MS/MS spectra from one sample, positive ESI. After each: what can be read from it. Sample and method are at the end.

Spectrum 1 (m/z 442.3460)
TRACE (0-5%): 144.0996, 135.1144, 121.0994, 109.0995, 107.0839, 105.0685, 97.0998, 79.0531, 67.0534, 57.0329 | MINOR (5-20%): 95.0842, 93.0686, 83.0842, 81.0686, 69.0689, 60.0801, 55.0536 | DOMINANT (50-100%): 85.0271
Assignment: Low-mass fragments fit 69.0689 C5H9+, 60.0801 C3H10N+, 55.0536 C4H7+. RT 6.0 min.

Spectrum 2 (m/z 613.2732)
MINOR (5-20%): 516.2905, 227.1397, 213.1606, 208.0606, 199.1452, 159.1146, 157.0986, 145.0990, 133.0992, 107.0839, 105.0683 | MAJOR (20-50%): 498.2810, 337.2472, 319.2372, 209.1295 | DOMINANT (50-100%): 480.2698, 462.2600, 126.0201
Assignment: Tentative composition C26H47N2O10S2+. What was isolated is the M+2 isotope of that ion. RT 6.0 min.

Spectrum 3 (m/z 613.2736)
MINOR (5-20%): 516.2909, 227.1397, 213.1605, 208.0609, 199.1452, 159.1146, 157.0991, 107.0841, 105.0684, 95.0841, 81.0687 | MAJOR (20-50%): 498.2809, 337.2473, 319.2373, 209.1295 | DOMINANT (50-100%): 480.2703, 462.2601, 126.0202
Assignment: Likely formula C26H43NO10S2 ([M+NH4]+, ion C26H47N2O10S2+). What was isolated is the M+2 isotope of that ion. RT 5.9 min.

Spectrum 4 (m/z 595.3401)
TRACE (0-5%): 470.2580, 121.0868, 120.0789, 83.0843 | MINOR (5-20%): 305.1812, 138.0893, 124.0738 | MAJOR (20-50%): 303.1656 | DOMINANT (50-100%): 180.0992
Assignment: The ion is C33H45N4O6+. What was isolated is the M+2 isotope of that ion. RT 6.0 min.

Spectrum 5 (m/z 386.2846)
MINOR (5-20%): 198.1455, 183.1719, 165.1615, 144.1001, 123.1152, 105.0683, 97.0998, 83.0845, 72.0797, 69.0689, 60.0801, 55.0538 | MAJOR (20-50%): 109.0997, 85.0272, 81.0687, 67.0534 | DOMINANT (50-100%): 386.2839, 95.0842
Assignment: Low-mass fragments fit 83.0845 C6H11+, 72.0797 C4H10N+, 69.0689 C5H9+, 67.0534 C5H7+, 60.0801 C3H10N+, 55.0538 C4H7+. RT 6.0 min.

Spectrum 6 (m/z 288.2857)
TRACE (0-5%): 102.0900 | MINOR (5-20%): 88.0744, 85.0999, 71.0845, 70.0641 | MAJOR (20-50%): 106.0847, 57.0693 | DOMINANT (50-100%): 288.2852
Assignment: Low-mass fragments fit 71.0845 C5H11+, 70.0641 C4H8N+, 57.0693 C4H9+. Often a marker: 70.0641 (proline immonium); isomers are possible. RT 5.9 min.

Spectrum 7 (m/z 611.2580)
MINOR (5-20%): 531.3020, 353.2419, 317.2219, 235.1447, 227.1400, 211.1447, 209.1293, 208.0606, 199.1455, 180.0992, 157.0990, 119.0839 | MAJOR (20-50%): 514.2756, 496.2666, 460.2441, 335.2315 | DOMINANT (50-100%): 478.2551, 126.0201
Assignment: Precursor loses SO3 to 531.3020. RT 6.0 min.

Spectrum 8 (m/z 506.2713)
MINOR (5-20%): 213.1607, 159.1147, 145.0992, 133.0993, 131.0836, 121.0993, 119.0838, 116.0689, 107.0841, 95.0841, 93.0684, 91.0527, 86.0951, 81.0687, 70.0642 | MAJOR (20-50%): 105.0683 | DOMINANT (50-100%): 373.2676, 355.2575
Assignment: Low-mass fragments fit 70.0642 C4H8N+. RT 6.0 min.

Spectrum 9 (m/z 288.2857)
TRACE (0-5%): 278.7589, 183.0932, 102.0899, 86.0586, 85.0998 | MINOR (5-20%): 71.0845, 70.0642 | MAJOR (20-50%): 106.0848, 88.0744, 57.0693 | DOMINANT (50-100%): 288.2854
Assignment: Low-mass fragments fit 71.0845 C5H11+, 70.0642 C4H8N+, 57.0693 C4H9+. Often a marker: 70.0642 (proline immonium); isomers are possible. RT 5.9 min.

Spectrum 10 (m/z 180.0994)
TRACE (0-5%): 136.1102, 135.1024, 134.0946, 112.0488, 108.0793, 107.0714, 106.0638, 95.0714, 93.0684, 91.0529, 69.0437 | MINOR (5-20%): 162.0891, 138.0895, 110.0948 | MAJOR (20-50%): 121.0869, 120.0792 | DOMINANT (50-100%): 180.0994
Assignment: Precursor loses H2O to 162.0891, C2H2O to 138.0895, CH2O2 to 134.0946, C2H4O2 to 120.0792. Ranked ion formulas (unconfirmed): C8H15NNaO2+, score 0.13. RT 6.0 min.

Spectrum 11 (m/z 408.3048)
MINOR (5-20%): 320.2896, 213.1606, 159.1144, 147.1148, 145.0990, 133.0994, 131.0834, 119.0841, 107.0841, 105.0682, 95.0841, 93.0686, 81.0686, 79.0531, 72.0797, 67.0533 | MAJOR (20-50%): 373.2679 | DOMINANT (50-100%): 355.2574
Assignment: Precursor loses H2O + NH3 to 373.2679. Low-mass fragments fit 72.0797 C4H10N+. RT 5.9 min.

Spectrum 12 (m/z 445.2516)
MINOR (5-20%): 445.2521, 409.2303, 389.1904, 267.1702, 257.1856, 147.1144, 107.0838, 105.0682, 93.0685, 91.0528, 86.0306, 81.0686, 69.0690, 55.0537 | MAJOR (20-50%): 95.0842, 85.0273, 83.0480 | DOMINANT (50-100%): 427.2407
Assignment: Precursor loses H2O to 427.2407, C4H8 to 389.1904. Low-mass fragments fit 69.0690 C5H9+, 55.0537 C4H7+. RT 6.0 min.

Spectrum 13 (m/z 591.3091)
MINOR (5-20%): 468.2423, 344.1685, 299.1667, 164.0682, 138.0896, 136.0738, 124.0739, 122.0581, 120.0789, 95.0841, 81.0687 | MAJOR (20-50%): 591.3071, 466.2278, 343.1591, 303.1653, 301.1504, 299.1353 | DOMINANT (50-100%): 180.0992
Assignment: Tentative composition C33H41N4O6+. What was isolated is the M+2 isotope of that ion. RT 6.0 min.

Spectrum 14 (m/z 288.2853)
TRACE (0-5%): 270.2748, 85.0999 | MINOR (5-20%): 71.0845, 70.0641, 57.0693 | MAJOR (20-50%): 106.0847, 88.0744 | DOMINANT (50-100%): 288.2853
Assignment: Low-mass fragments fit 70.0641 C4H8N+, 57.0693 C4H9+. Often a marker: 70.0641 (proline immonium); isomers are possible. RT 6.0 min.

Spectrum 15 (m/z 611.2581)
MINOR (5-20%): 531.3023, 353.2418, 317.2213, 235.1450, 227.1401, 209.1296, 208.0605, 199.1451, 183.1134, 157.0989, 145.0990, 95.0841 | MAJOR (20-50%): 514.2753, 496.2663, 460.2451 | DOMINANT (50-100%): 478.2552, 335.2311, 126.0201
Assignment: Tentative composition C26H45N2O10S2+. What was isolated is the M+2 isotope of that ion. RT 5.9 min.

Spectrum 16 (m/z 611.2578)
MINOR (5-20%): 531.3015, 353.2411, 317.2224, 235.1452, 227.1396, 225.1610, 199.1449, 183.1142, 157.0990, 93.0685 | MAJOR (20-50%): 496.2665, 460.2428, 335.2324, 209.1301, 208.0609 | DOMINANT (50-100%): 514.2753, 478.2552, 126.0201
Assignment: Precursor loses SO3 to 531.3015. RT 6.0 min.

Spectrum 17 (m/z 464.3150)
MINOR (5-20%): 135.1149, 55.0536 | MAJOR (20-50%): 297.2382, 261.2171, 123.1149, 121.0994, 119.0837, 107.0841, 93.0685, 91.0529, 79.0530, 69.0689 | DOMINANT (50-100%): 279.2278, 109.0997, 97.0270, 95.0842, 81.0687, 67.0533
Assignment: Low-mass fragments fit 69.0689 C5H9+, 55.0536 C4H7+. RT 5.9 min.

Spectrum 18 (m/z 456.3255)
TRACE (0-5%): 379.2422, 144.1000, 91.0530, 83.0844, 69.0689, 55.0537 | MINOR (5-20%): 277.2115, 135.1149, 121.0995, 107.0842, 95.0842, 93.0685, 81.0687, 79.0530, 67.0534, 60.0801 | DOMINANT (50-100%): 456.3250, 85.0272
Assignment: Low-mass fragments fit 67.0534 C5H7+, 60.0801 C3H10N+. RT 5.9 min.

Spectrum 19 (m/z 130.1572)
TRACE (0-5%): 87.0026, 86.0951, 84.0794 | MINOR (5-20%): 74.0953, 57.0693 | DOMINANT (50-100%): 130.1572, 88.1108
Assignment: Precursor loses C3H6 to 88.1108, C4H8 to 74.0953. Low-mass fragments fit 57.0693 C4H9+. RT 6.0 min.

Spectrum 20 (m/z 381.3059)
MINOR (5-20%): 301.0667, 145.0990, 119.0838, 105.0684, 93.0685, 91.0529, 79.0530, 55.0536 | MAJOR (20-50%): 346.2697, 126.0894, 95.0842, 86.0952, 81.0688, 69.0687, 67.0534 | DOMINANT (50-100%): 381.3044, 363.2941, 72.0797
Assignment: Precursor loses H2O to 363.2941, H2O + NH3 to 346.2697. Low-mass fragments fit 67.0534 C5H7+, 55.0536 C4H7+. RT 5.9 min.

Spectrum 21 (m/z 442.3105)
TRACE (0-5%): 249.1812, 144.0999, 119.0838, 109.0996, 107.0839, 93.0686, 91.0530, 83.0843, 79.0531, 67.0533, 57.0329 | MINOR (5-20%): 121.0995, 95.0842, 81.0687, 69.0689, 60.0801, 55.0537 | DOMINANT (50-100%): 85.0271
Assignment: Low-mass fragments fit 69.0689 C5H9+, 60.0801 C3H10N+, 55.0537 C4H7+. RT 6.0 min.

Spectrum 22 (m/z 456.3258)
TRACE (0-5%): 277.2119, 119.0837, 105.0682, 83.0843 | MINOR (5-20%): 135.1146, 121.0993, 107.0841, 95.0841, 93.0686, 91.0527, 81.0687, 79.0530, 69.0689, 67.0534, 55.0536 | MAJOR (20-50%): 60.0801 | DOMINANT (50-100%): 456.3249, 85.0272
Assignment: Low-mass fragments fit 69.0689 C5H9+, 67.0534 C5H7+, 60.0801 C3H10N+, 55.0536 C4H7+. RT 6.0 min.

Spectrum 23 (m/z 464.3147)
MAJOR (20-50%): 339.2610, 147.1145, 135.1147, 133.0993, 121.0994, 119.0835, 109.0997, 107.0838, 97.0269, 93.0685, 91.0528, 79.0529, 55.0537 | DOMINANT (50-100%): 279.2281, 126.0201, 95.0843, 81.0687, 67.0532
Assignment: Low-mass fragments fit 55.0537 C4H7+. RT 6.0 min.

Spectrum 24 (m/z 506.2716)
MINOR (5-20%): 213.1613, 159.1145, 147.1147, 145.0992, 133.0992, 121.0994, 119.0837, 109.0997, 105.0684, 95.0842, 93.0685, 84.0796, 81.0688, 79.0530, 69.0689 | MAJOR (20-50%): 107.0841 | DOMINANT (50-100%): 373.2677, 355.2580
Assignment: Low-mass fragments fit 69.0689 C5H9+. RT 5.9 min.

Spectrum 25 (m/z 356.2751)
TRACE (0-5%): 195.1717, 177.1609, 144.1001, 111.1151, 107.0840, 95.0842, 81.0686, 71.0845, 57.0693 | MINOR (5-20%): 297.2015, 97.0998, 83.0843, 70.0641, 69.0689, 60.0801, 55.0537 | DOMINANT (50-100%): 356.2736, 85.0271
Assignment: Precursor loses C3H9N to 297.2015. Low-mass fragments fit 70.0641 C4H8N+, 69.0689 C5H9+, 60.0801 C3H10N+, 55.0537 C4H7+. RT 6.0 min.

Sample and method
Organism: Mus musculus
Instrument: Q Exactive
Study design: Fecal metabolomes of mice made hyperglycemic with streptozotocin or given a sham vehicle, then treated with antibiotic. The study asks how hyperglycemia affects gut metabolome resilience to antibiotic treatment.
Method: Q Exactive
Strain: C57BL/6J
Material: feces
Project: Hyperglycemic Gut Antibiotic Resilience
Keywords: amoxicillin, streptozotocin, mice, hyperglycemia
